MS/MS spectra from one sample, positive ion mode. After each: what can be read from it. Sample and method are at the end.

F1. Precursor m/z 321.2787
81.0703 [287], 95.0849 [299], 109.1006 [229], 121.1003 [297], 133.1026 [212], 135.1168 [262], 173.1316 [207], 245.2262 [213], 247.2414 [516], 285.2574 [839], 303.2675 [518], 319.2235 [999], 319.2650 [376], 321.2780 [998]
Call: Likely formula C21H36O2 ([M+H]+, ion C21H37O2+). Estimated probability 0.93. RT = 379 s.
Peak assignments: m/z 81.0703 C6H9+; m/z 95.0849 C7H11+; m/z 109.1006 C8H13+; m/z 121.1003 C9H13+; m/z 135.1168 C10H15+; m/z 173.1316 C13H17+; m/z 245.2262 C18H29+ loss of C3H8O2; m/z 247.2414 C18H31+ loss of C3H6O2; m/z 285.2574 C21H33+ loss of 2 H2O; m/z 303.2675 C21H35O+ loss of H2O; m/z 321.2780 C21H37O2+ (precursor)
Ranked candidates for C21H36O2 [M+H]+: 37% pregnanediol, CC(O)C1CCC2C3CCC4CC(O)CCC4(C)C3CCC12C; 10% bolasterone m, CC1CC2CC(O)CCC2(C)C2CCC3(C)C(CCC3(C)O)C12; 53% something else

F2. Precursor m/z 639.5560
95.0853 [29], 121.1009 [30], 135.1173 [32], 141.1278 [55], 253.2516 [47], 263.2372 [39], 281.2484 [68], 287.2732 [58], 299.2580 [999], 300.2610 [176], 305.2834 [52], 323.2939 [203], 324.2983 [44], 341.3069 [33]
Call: Ranked ion formulas (unconfirmed): C39H75O6+ 0.78. If right, neutral C39H74O6, [M+H]+. Assuming C39H75O6+: main product ions: 323.2939 C21H39O2+, 305.2834 C21H37O+, 299.2580 C18H35O3+, 287.2732 C21H35+, 281.2484 C18H33O2+, 253.2516 C17H33O+, 141.1278 C9H17O+. RT = 393 s

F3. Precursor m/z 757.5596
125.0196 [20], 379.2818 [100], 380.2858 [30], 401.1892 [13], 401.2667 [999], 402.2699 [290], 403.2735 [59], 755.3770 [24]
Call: Tentative composition C46H77O8+. Another ion of the same compound would help confirm this. Estimated probability 0.61. RT = 422 s.
Peak assignments: m/z 379.2818 C23H39O4+; m/z 401.2667 C25H37O4+

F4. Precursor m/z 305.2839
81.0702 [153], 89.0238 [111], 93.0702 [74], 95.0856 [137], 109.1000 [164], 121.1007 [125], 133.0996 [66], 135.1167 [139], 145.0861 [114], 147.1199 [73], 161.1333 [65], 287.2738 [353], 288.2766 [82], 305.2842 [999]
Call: A weak lead: FA 21:2, C21H38O2, [M+H-H2O]+. Estimated probability 0.55. RT = 394 s.
Peak assignments: m/z 81.0702 C6H9+; m/z 93.0702 C7H9+; m/z 95.0856 C7H11+; m/z 109.1000 C8H13+; m/z 121.1007 C9H13+; m/z 135.1167 C10H15+; m/z 287.2738 C21H35+ loss of H2O; m/z 305.2842 C21H37O+ (precursor)

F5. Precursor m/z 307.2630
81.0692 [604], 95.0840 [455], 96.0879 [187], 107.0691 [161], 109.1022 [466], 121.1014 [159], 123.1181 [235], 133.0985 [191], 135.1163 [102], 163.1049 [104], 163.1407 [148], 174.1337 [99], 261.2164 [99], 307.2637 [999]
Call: Composition C20H35O2+; not identified further. RT = 416 s

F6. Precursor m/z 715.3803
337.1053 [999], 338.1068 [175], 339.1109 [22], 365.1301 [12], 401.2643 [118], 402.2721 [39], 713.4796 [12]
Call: Ranked ion formulas (unconfirmed): C38H55N2O11+ 0.08. RT = 426 s

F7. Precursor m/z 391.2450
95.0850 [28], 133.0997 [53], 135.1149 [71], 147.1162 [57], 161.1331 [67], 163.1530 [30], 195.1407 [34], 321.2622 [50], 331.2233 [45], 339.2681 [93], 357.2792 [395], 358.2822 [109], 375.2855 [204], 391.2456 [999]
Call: Tentative composition C21H36NaO5+. RT = 375 s

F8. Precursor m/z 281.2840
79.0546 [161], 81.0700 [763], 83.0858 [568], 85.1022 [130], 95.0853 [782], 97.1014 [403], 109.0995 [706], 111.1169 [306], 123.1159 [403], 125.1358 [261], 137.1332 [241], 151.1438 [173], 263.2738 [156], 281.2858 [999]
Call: Mass differences fit H2O to 263.2738. Small ions: 137.1332 C10H17+, 123.1159 C9H15+, 111.1169 C8H15+, 97.1014 C7H13+, 95.0853 C7H11+, 83.0858 C6H11+, 81.0700 C6H9+, 79.0546 C6H7+. RT = 413 s

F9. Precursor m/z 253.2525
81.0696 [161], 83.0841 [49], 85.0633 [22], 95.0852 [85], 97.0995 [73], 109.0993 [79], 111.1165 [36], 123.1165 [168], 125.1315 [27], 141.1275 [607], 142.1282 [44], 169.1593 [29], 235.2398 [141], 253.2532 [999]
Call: Likely formula C17H32O ([M+H]+, ion C17H33O+). Estimated probability 0.89. RT = 392 s.
Peak assignments: m/z 81.0696 C6H9+; m/z 95.0852 C7H11+; m/z 111.1165 C8H15+; m/z 123.1165 C9H15+; m/z 125.1315 C9H17+; m/z 141.1275 C9H17O+; m/z 169.1593 C11H21O+ loss of C6H12; m/z 253.2532 C17H33O+ (precursor)

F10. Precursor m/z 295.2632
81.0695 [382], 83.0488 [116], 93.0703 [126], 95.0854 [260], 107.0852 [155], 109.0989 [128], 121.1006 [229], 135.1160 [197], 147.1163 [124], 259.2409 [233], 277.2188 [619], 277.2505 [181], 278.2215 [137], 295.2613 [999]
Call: Composition C19H35O2+; not identified further. Estimated probability 1.00. RT = 362 s.
Peak assignments: m/z 81.0695 C6H9+; m/z 83.0488 C5H7O+; m/z 93.0703 C7H9+; m/z 95.0854 C7H11+; m/z 107.0852 C8H11+; m/z 121.1006 C9H13+; m/z 135.1160 C10H15+; m/z 147.1163 C11H15+; m/z 259.2409 C19H31+ loss of 2 H2O; m/z 295.2613 C19H35O2+ (precursor)

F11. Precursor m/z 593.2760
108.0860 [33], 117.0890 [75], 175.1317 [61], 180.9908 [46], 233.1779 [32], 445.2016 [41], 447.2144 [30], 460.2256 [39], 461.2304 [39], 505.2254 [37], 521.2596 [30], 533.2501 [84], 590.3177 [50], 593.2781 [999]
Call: Tentative composition C35H37N4O5+. Class: Tetrapyrroles and derivatives. Estimated probability 0.59. RT = 445 s.
Peak assignments: m/z 233.1779 C15H23NO+•; m/z 460.2256 C32H30NO2+; m/z 505.2254 C31H29N4O3+ loss of C4H8O2; m/z 593.2781 C35H37N4O5+ (precursor)

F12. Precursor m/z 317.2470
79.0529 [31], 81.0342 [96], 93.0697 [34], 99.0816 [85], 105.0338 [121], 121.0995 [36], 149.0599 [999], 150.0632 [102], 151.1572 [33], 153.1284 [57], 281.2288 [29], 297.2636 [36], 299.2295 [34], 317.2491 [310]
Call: Tentative composition C21H33O2+. This scan alone may not settle the call. Estimated probability 0.89. RT = 362 s.
Peak assignments: m/z 81.0342 C5H5O+; m/z 105.0338 C7H5O+; m/z 149.0599 C9H9O2+; m/z 317.2491 C21H33O2+ (precursor)

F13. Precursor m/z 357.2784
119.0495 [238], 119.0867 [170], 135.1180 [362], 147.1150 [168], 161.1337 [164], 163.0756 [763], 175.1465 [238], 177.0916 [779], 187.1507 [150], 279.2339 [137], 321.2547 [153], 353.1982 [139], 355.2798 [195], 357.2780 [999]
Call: Tentative composition C24H37O2+. RT = 377 s

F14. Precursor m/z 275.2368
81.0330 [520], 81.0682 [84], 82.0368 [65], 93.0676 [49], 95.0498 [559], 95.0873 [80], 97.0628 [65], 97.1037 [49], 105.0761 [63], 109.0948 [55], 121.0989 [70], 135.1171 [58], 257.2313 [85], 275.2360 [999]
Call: Likely formula C19H30O ([M+H]+, ion C19H31O+). Class: Steroids and steroid derivatives. Estimated probability 0.87. RT = 413 s.
Peak assignments: m/z 81.0330 C5H5O+; m/z 95.0498 C6H7O+; m/z 135.1171 C10H15+; m/z 275.2360 C19H31O+ (precursor)
Ranked candidates for C19H30O [M+H]+: 47% Androstenol, CC12C=CCC1C1CCC3CC(O)CCC3(C)C1CC2; 53% something else

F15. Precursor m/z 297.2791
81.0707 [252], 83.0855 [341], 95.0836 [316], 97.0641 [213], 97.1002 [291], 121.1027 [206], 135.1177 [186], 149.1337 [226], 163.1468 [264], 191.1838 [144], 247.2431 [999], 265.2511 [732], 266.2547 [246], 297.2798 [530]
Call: Composition C19H37O2+; not identified further. This scan alone may not settle the call. RT = 437 s

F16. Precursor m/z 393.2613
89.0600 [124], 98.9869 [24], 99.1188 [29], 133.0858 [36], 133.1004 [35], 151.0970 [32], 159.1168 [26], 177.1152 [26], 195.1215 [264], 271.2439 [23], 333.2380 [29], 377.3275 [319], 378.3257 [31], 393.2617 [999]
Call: Tentative composition C23H37O5+. This scan alone may not settle the call. Estimated probability 0.54. RT = 414 s.
Peak assignments: m/z 133.1004 C10H13+; m/z 151.0970 C6H15O4+; m/z 159.1168 C12H15+; m/z 195.1215 C8H19O5+

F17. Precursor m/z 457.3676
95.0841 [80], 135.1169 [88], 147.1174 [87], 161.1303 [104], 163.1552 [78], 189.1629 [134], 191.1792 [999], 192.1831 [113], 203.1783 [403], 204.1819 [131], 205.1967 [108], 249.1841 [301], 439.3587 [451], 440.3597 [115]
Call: [M+H]+ of C30H48O3; a weak lead is Oleanolic acid, CC1(C)CCC2(C(=O)O)CCC3(C)C(=CCC4C5(C)CCC(O)C(C)(C)C5CCC43C)C2C1 or something close to it. Class: Prenol lipids. Estimated probability 0.66. RT = 411 s.
Peak assignments: m/z 135.1169 C10H15+; m/z 147.1174 C11H15+; m/z 189.1629 C14H21+; m/z 191.1792 C14H23+; m/z 203.1783 C15H23+; m/z 249.1841 C16H25O2+; m/z 439.3587 C30H47O2+ loss of H2O
Ranked candidates for C30H48O3 [M+H]+: 20% Oleanolic acid, CC1(C)CCC2(C(=O)O)CCC3(C)C(=CCC4C5(C)CCC(O)C(C)(C)C5CCC43C)C2C1; 12% Ursolic acid, CC1CCC2(C(=O)O)CCC3(C)C(=CCC4C5(C)CCC(O)C(C)(C)C5CCC43C)C2C1C; 7% Katonic acid, CC1(C(=O)O)CCC2(C)CCC3(C)C(=CCC4C5(C)CCC(O)C(C)(C)C5CCC43C)C2C1; 5% Ursolic acid (Malol), CC1CC(C(=O)O)C2CCC3(C)C(=CCC4C5(C)CCC(O)C(C)(C)C5CCC43C)C2C1C; 5% Oleanolic Acid (Caryophyllin), CC1(C)CC(C(=O)O)C2CCC3(C)C(=CCC4C5(C)CCC(O)C(C)(C)C5CCC43C)C2C1; 51% something else

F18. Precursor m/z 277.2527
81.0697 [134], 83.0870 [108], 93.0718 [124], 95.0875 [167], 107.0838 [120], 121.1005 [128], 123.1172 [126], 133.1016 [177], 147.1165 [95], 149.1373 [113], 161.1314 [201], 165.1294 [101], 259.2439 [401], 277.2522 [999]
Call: Composition C19H33O+; not identified further. RT = 363 s

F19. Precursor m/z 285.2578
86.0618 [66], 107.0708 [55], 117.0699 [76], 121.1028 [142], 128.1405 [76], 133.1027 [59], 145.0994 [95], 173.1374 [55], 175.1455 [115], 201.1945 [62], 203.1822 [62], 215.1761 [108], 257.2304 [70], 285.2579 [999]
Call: Tentative composition C21H33+. RT = 435 s

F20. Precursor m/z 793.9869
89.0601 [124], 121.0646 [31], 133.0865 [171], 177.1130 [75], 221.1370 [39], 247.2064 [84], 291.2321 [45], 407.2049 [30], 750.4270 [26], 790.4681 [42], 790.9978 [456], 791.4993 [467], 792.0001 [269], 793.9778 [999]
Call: Small ions: 133.0865 C6H13O3+, 89.0601 C4H9O2+. Possible markers: 133.0865 (polyethylene glycol unit), 89.0601 (polyethylene glycol unit). RT = 366 s

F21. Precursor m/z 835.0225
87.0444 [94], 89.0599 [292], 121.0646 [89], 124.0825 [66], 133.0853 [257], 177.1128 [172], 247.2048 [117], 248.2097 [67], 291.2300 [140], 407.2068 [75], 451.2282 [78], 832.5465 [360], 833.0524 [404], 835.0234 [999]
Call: Small ions: 121.0646 C8H9O+, 89.0599 C4H9O2+, 87.0444 C4H7O2+. Possible markers: 89.0599 (polyethylene glycol unit). RT = 365 s

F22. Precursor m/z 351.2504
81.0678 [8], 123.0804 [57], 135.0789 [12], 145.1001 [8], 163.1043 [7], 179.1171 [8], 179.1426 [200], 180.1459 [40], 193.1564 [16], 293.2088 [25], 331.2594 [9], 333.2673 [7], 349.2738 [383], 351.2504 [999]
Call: Composition C19H36NaO4+; not identified further. Another ion of the same compound would help confirm this. RT = 383 s

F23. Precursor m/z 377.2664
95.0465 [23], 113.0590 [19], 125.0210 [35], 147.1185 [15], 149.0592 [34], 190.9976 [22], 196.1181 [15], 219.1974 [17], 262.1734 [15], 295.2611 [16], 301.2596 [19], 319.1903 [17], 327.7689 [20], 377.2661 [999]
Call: Tentative composition C21H38NaO4+. RT = 432 s

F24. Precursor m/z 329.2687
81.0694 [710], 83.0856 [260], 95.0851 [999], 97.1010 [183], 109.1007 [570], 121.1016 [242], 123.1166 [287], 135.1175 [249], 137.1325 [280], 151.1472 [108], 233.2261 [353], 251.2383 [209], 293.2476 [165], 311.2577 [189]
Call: [M+H]+ of C19H36O4; a weak lead is Avocadene 1-acetate, C=CCCCCCCCCCCCC(O)CC(O)COC(C)=O or something close to it. Class: Fatty Acyls. Estimated probability 0.67. RT = 383 s.
Peak assignments: m/z 81.0694 C6H9+; m/z 83.0856 C6H11+; m/z 95.0851 C7H11+; m/z 97.1010 C7H13+; m/z 109.1007 C8H13+; m/z 121.1016 C9H13+; m/z 123.1166 C9H15+; m/z 135.1175 C10H15+; m/z 137.1325 C10H17+; m/z 151.1472 C11H19+; m/z 233.2261 C17H29+ loss of C2H8O4; m/z 293.2476 C19H33O2+ loss of 2 H2O; m/z 311.2577 C19H35O3+ loss of H2O
Ranked candidates for C19H36O4 [M+H]+: 67% Avocadene 1-acetate, C=CCCCCCCCCCCCC(O)CC(O)COC(C)=O; 7% [(3R,5R)-1,3-dihydroxyheptadec-16-en-5-yl] acetate, C=CCCCCCCCCCCC(CC(O)CCO)OC(C)=O; 5% 3,5-dihydroxyheptadec-16-enyl acetate, C=CCCCCCCCCCCC(O)CC(O)CCOC(C)=O; 4% 1,5-dihydroxyheptadec-16-en-3-yl acetate, C=CCCCCCCCCCCC(O)CC(CCO)OC(C)=O; 17% something else

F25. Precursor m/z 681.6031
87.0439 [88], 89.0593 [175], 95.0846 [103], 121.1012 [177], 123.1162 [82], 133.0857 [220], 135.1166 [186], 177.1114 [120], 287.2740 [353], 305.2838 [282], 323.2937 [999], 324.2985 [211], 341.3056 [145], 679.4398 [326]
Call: Tentative composition C42H81O6+. Estimated probability 0.81. RT = 395 s.
Peak assignments: m/z 87.0439 C4H7O2+; m/z 95.0846 C7H11+; m/z 121.1012 C9H13+; m/z 123.1162 C9H15+; m/z 135.1166 C10H15+; m/z 287.2740 C21H35+; m/z 305.2838 C21H37O+; m/z 323.2937 C21H39O2+; m/z 341.3056 C21H41O3+

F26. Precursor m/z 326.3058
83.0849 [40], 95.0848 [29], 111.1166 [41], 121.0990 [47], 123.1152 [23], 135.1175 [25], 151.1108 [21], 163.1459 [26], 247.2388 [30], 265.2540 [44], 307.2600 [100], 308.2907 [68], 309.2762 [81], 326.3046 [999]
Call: Composition C20H40NO2+; not identified further. RT = 410 s

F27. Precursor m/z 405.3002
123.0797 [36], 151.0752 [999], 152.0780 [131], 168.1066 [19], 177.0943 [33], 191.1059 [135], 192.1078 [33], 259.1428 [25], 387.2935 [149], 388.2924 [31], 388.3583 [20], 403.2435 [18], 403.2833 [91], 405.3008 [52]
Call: Tentative composition C25H41O4+. This scan alone may not settle the call. Estimated probability 0.80. RT = 405 s.
Peak assignments: m/z 151.0752 C9H11O2+; m/z 191.1059 C12H15O2+; m/z 405.3008 C25H41O4+ (precursor)
Ranked candidates for C25H40O4 [M+H]+: 16% 11'-Carboxy-gamma-chromanol, Cc1c(O)cc2c(c1C)OC(C)(CCCC(C)CCCC(C)CCC(=O)O)CC2; 4% CCCCCCC(C)(C)c1cc(O)c2c(c1)OC(C)(CO)C1CCC(CO)CC21; 80% something else

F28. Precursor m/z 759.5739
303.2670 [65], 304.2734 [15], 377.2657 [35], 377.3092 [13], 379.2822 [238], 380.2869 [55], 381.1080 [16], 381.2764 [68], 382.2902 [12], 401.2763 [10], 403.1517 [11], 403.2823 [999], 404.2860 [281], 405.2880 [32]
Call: Ranked ion formulas (unconfirmed): C41H79N2O10+ 0.10. RT = 436 s

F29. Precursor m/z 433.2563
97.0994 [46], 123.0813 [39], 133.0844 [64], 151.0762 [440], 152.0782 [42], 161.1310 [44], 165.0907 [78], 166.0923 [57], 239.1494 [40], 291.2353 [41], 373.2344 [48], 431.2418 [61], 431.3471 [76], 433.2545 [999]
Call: Tentative composition C21H33N6O4+. This spectrum alone may not be enough to confirm it. RT = 414 s

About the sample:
Organism: Homo sapiens
MS platform: maXis
Material: feces
Data set: Danone fermentation study
